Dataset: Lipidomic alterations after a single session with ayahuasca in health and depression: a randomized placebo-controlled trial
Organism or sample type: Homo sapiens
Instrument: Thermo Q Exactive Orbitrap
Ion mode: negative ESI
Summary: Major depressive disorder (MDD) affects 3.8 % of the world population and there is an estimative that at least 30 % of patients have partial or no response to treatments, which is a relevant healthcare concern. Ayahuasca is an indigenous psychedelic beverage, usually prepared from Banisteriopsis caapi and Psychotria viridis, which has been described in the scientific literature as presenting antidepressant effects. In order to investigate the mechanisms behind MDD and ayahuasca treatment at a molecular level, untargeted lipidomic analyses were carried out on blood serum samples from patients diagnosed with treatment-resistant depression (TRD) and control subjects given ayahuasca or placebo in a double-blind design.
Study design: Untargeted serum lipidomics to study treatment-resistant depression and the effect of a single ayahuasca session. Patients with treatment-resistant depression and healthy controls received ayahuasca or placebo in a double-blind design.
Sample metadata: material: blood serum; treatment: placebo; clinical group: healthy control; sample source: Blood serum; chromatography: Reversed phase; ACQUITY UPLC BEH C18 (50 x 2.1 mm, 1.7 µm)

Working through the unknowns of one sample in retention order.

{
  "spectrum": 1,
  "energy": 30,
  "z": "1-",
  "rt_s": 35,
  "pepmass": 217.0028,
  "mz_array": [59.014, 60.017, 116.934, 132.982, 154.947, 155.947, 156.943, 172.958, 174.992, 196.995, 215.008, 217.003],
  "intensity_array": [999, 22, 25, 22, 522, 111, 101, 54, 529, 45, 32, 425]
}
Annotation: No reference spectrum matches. No confident formula. Losses from the precursor: C2H2O to 174.992. Small ions: 59.014 C2H3O2-.

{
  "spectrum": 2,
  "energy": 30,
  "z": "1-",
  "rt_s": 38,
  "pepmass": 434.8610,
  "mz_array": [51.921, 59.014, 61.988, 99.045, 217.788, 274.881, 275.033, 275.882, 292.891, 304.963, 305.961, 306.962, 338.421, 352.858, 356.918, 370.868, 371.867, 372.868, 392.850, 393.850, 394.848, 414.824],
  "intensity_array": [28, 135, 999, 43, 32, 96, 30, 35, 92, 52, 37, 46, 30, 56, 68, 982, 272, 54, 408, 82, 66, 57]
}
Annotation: Reads as inorganic or metal-containing ion. Estimated probability 0.80.

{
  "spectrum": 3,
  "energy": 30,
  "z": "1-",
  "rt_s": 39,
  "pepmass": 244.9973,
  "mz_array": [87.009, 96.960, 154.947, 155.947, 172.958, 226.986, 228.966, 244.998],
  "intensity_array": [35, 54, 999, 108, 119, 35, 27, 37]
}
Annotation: Reads as inorganic or metal-containing ion. Estimated probability 0.80.

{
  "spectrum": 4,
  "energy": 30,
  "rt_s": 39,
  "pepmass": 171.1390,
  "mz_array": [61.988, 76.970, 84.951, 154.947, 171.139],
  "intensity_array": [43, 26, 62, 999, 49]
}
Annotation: Ion C10H19O2-, likely [M-H]- of C10H20O2; structure open. Much of the strong signal is not assigned to this ion.

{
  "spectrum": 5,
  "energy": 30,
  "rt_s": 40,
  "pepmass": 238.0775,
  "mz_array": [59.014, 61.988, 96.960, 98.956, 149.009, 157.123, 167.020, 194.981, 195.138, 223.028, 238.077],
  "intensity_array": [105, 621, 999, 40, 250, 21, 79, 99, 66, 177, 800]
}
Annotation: Reads as multiply charged ion. This ion alone may not settle the call. Estimated probability 0.90.

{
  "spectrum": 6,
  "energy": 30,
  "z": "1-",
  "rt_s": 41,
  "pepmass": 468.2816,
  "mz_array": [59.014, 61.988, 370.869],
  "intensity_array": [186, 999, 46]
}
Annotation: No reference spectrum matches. Candidate ion formulas, none certain: C21H42NO10- 0.84. Small ions: 59.014 C2H3O2-.

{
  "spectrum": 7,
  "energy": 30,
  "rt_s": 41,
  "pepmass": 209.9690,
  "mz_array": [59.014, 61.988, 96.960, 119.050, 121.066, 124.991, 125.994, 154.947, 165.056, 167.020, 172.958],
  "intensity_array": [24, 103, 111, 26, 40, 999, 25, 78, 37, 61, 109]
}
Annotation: Reads as inorganic or metal-containing ion. A better scan would help confirm this. Estimated probability 0.78.

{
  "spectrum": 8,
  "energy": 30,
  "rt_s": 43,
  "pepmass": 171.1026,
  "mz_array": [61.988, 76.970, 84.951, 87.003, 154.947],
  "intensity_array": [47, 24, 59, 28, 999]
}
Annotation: Best ion formula, uncertain: C9H15O3-. Much of the strong signal is not assigned to this ion. The spectrum may be mixed.

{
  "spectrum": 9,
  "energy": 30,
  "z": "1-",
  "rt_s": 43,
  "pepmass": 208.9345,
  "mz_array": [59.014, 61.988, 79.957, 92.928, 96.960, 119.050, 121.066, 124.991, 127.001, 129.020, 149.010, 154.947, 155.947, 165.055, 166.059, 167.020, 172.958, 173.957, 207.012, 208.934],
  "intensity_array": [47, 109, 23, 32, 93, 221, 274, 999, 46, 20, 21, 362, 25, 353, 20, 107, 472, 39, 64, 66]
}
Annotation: Reads as inorganic or metal-containing ion. A better scan would help confirm this. Estimated probability 0.78.

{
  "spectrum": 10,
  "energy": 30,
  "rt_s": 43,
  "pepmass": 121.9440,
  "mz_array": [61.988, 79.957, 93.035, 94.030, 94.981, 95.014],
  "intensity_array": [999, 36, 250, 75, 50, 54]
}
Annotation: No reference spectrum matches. No confident formula.

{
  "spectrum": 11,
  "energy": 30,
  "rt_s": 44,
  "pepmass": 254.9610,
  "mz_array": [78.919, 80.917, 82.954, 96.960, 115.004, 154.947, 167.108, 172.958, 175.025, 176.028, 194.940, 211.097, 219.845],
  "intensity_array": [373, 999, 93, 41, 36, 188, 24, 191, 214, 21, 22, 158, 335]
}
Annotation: Reads as inorganic or metal-containing ion. Estimated probability 0.80. The spectrum may be mixed.

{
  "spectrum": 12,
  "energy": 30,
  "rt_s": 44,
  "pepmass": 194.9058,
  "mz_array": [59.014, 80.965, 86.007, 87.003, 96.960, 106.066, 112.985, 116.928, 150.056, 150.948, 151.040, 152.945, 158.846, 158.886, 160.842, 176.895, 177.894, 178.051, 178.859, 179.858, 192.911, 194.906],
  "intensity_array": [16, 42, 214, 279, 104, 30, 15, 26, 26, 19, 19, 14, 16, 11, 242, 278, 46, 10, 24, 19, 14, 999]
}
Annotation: Reads as inorganic or metal-containing ion. A better scan would help confirm this. Estimated probability 0.78.

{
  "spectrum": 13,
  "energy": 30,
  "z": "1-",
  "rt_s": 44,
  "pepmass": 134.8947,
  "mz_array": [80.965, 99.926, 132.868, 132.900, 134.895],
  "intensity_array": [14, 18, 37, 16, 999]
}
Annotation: Reads as inorganic or metal-containing ion. Estimated probability 0.80.

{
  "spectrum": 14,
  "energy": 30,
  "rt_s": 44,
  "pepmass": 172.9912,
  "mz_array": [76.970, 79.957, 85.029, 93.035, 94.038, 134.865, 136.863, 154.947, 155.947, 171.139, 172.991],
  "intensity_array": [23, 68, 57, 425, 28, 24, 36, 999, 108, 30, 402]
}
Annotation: Composition C6H5O4S-; not identified further. A better scan would help confirm this. Much of the strong signal is not assigned to this ion. The spectrum may be mixed.

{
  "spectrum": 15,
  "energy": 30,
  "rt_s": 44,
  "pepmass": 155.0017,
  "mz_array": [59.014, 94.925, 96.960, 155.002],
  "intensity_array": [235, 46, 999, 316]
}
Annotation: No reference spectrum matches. Candidate ion formulas, none certain: C3H7O5S- 0.81. If right, neutral C3H8O5S, [M-H]-. If C3H7O5S-: peaks explained: 96.960 HO4S-, 59.014 C2H3O2-.

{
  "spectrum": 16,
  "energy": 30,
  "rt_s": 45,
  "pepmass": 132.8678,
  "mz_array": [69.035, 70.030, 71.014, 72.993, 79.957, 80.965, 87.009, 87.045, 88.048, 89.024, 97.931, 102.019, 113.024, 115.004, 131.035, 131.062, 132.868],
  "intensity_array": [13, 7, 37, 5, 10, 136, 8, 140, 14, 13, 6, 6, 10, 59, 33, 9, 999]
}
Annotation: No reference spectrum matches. No confident formula.

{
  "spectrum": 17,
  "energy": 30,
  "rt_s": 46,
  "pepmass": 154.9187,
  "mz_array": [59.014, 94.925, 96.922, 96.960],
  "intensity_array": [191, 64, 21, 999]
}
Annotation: Reads as inorganic or metal-containing ion. Estimated probability 0.80. The spectrum may be mixed.

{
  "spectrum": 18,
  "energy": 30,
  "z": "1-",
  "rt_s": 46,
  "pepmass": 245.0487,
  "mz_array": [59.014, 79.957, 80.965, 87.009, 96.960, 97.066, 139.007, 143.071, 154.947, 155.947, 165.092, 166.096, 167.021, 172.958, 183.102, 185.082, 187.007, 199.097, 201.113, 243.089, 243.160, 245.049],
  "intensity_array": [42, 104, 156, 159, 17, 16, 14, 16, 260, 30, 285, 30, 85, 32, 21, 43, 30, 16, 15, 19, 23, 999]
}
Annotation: Best ion formula, uncertain: C10H13O5S-. The call may need more than this one scan. Estimated probability 0.81.
Peak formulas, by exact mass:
m/z 59.014 C2H3O2- loss of C8H10O3S
m/z 80.965 HO3S- loss of C10H12O2
m/z 87.009 C3H3O3- loss of C7H10O2S
m/z 96.960 HO4S- loss of C10H12O
m/z 97.066 C6H9O- loss of C4H4O4S
m/z 139.007 C3H7O4S- loss of C7H6O
m/z 143.071 C7H11O3- loss of C3H2O2S
m/z 165.092 C10H13O2- loss of SO3
m/z 185.082 C9H13O4- loss of COS
m/z 187.007 C7H7O4S- loss of C3H6O
m/z 245.049 C10H13O5S- precursor

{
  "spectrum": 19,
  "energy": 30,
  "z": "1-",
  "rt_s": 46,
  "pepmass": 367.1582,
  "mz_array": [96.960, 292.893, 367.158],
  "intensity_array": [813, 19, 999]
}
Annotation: Tentatively dehydroepiandrosterone sulfate, CC12CCC3C(CC=C4CC(OS(=O)(=O)O)CCC43C)C1CCC2=O (C19H28O5S, [M-H]-). Estimated probability 0.59.
Peak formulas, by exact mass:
m/z 96.960 HO4S-
m/z 367.158 C19H27O5S- precursor
Ranked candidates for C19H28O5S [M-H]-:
59% dehydroepiandrosterone sulfate, CC12CCC3C(CC=C4CC(OS(=O)(=O)O)CCC43C)C1CCC2=O
8% CC1CC2C(CC=C3CC(OS(=O)(=O)O)CCC32C)C2CCC(=O)C12
4% testosterone sulfate, CC12CCC(=O)C=C1CCC1C2CCC2(C)C(OS(=O)(=O)O)CCC12
29% something else

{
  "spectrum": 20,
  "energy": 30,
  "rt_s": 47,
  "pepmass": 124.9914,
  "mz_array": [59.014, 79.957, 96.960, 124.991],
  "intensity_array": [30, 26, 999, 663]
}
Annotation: [M-H]- of C2H6O4S, probably Ethyl sulfate, CCOS(=O)(=O)O. Estimated probability 0.88.
Peak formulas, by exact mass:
m/z 96.960 HO4S- hydrogen sulfate
m/z 124.991 C2H5O4S- precursor
Ranked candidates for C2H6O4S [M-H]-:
88% Ethyl sulfate, CCOS(=O)(=O)O
12% something else

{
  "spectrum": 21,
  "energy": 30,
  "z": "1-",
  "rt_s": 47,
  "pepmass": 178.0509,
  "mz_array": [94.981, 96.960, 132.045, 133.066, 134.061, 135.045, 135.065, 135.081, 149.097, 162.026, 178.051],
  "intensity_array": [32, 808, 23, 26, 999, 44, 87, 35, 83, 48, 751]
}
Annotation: Ion C9H8NO3-, likely [M-H]- of C9H9NO3; structure open. Estimated probability 0.90.
Peak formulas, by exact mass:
m/z 134.061 C8H8NO- loss of CO2
m/z 135.045 C8H7O2- loss of HNCO
m/z 178.051 C9H8NO3- precursor
Ranked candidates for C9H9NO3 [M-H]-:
37% Hippuric acid, O=C(O)CNC(=O)c1ccccc1
11% 5-(4-hydroxyphenyl)-1,3-oxazolidin-2-one, O=C1NCC(c2ccc(O)cc2)O1
5% [CH-]=[NH+]C1=CC2OC2(C=CC(=O)O)C1
4% 4-Acetamidobenzoic acid, CC(=O)Nc1ccc(C(=O)O)cc1
43% something else

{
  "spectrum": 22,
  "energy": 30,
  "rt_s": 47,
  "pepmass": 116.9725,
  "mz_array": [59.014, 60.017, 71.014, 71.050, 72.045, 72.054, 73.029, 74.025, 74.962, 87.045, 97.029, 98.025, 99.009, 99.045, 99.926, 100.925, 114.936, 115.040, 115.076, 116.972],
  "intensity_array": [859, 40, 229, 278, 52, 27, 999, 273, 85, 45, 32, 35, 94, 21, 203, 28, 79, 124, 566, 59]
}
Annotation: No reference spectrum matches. No confident formula.
